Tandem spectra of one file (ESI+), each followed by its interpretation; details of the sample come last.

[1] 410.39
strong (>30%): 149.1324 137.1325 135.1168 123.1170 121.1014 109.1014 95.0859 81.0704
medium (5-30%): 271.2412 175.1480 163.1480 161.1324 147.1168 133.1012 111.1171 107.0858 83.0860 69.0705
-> Low-mass fragments fit 163.1480 C12H19+, 161.1324 C12H17+, 149.1324 C11H17+, 147.1168 C11H15+, 137.1325 C10H17+, 135.1168 C10H15+, 123.1170 C9H15+, 111.1171 C8H15+, 109.1014 C8H13+, 107.0858 C8H11+, 95.0859 C7H11+, 83.0860 C6H11+, 81.0704 C6H9+, 69.0705 C5H9+. No formula scored well. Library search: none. Retention 10.0 min.

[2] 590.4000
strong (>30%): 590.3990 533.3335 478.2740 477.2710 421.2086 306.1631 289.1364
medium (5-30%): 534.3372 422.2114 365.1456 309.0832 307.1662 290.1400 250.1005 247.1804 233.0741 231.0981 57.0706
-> Tentatively CCCCCCCCSc1nc(Nc2cc(C(C)(C)C)c(O)c(C(C)(C)C)c2)nc(SCCCCCCCC)n1 (C33H56N4OS2, [M+H]+). Likely class: Thioethers. The selected precursor is its M+1 isotope peak. (p = 0.63). Retention 10.0 min.

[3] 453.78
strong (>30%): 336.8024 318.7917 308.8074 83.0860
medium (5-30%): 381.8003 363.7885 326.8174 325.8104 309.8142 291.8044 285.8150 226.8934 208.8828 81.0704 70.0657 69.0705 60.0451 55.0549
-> Reads as inorganic or metal-containing ion. (p = 0.80). Retention 10.0 min.

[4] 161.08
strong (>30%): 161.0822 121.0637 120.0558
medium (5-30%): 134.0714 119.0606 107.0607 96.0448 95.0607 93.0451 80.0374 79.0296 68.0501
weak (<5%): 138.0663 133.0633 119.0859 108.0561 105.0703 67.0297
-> Low-mass fragments fit 107.0607 C6H7N2+, 96.0448 C5H6NO+, 95.0607 C5H7N2+, 93.0451 C5H5N2+, 79.0296 C4H3N2+, 68.0501 C4H6N+, 67.0297 C3H3N2+. No formula scored well. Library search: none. Retention 10.0 min.

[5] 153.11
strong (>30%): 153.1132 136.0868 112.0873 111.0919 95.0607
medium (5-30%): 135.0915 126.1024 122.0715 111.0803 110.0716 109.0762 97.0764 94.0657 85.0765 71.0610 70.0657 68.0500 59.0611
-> Low-mass fragments fit 85.0765 C4H9N2+, 71.0610 C3H7N2+, 70.0657 C4H8N+, 59.0611 C2H7N2+. Possible markers: 70.0657 (proline immonium). No formula scored well. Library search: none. Retention 10.0 min.

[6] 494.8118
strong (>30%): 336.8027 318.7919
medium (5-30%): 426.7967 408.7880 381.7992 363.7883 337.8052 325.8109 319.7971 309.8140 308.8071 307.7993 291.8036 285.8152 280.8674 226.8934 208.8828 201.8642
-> Reads as inorganic or metal-containing ion. (p = 0.80). Retention 10.1 min.

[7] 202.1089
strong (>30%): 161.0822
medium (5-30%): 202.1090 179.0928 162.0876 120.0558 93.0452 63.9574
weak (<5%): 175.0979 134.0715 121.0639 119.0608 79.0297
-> Low-mass fragments fit 120.0558 C6H6N3+, 93.0452 C5H5N2+. No formula scored well. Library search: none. Retention 10.1 min.

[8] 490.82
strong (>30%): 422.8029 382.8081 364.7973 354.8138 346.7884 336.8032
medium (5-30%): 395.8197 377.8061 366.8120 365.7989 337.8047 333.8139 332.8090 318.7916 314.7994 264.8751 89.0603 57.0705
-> Reads as inorganic or metal-containing ion. (p = 0.80). Retention 10.1 min.

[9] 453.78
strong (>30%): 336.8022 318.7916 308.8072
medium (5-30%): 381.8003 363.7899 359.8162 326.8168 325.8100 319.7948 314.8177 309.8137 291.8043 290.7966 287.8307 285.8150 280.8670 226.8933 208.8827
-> Reads as inorganic or metal-containing ion. (p = 0.80). Retention 10.1 min.

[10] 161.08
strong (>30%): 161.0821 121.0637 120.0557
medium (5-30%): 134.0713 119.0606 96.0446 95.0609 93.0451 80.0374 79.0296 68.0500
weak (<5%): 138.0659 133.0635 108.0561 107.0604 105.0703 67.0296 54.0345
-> Low-mass fragments fit 107.0604 C6H7N2+, 95.0609 C5H7N2+, 93.0451 C5H5N2+, 79.0296 C4H3N2+, 68.0500 C4H6N+, 67.0296 C3H3N2+, 54.0345 C3H4N+. No formula scored well. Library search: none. Retention 10.1 min.

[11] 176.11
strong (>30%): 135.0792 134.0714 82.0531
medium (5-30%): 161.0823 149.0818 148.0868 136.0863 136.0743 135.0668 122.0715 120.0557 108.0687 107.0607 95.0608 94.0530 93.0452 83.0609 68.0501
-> No formula scored well. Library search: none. Retention 10.1 min.

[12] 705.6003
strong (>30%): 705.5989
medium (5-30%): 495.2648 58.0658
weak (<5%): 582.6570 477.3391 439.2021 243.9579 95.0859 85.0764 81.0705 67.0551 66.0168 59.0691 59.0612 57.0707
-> Low-mass fragments fit 95.0859 C7H11+, 85.0764 C4H9N2+, 59.0612 C2H7N2+, 58.0658 C3H8N+. No formula scored well. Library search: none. Retention 10.1 min.

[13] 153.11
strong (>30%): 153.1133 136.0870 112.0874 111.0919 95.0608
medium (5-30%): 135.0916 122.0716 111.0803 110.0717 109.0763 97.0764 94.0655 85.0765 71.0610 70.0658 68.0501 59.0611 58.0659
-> Low-mass fragments fit 85.0765 C4H9N2+, 71.0610 C3H7N2+, 70.0658 C4H8N+, 59.0611 C2H7N2+, 58.0659 C3H8N+. Possible markers: 70.0658 (proline immonium). No formula scored well. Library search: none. Retention 10.1 min.

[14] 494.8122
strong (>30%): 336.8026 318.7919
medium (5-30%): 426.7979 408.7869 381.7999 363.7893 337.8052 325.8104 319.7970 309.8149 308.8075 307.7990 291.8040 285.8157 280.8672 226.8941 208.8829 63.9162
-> Reads as inorganic or metal-containing ion. (p = 0.80). Retention 10.1 min.

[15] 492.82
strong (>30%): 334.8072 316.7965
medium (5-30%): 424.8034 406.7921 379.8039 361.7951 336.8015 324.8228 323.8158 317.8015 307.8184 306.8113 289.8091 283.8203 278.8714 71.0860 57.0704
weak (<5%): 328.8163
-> Reads as inorganic or metal-containing ion. (p = 0.80). Retention 10.1 min.

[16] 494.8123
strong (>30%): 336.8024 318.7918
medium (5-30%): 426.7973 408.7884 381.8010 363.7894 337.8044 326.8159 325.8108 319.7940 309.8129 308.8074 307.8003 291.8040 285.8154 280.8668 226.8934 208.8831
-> Reads as inorganic or metal-containing ion. (p = 0.80). Retention 10.1 min.

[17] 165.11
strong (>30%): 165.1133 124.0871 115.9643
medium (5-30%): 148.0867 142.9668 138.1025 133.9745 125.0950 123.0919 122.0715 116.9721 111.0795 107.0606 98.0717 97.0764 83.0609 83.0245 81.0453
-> Low-mass fragments fit 97.0764 C5H9N2+, 83.0609 C4H7N2+. No formula scored well. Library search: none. Retention 10.1 min.

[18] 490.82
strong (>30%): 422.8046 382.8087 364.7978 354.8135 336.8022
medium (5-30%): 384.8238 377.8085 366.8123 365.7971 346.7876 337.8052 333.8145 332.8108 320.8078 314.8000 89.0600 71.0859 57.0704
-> Reads as inorganic or metal-containing ion. (p = 0.80). Retention 10.1 min.

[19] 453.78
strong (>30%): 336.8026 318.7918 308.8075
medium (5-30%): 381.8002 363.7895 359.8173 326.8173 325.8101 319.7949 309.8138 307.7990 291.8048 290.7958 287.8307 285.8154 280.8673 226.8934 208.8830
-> Reads as inorganic or metal-containing ion. (p = 0.80). Retention 10.1 min.

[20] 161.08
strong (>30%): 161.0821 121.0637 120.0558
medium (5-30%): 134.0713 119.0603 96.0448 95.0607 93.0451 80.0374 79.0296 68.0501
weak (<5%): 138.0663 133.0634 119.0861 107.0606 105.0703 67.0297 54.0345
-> Low-mass fragments fit 107.0606 C6H7N2+, 96.0448 C5H6NO+, 95.0607 C5H7N2+, 93.0451 C5H5N2+, 79.0296 C4H3N2+, 68.0501 C4H6N+, 67.0297 C3H3N2+, 54.0345 C3H4N+. No formula scored well. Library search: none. Retention 10.2 min.

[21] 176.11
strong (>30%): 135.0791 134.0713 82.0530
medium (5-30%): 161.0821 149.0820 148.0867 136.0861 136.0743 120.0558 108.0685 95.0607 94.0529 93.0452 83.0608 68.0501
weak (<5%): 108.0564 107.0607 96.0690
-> No formula scored well. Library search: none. Retention 10.2 min.

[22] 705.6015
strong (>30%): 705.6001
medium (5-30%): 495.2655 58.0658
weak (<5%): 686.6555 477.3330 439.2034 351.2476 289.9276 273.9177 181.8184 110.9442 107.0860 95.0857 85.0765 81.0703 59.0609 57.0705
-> Low-mass fragments fit 107.0860 C8H11+, 95.0857 C7H11+, 85.0765 C4H9N2+, 81.0703 C6H9+, 59.0609 C2H7N2+, 58.0658 C3H8N+, 57.0705 C4H9+. No formula scored well. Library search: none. Retention 10.2 min.

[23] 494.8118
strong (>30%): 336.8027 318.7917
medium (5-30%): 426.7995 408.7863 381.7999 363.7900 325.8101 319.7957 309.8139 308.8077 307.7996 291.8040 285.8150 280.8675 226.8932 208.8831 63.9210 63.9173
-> Reads as inorganic or metal-containing ion. (p = 0.80). Retention 10.2 min.

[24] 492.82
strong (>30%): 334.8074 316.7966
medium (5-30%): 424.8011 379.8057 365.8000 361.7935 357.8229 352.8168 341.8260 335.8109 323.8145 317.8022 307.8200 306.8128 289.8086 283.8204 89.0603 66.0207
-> Reads as inorganic or metal-containing ion. (p = 0.80). Retention 10.2 min.

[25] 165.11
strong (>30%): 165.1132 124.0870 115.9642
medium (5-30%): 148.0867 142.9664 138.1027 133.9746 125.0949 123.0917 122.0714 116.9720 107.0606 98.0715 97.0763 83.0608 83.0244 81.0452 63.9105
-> Low-mass fragments fit 97.0763 C5H9N2+, 83.0608 C4H7N2+. No formula scored well. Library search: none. Retention 10.2 min.

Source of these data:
Organism: Euphorbiaceae
Instrument: Q-Exactive Plus
Preparation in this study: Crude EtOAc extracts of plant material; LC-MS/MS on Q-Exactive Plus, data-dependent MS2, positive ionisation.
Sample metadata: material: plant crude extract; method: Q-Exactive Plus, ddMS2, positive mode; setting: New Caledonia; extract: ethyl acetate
Study: New Caledonian Euphorbiaceae part2
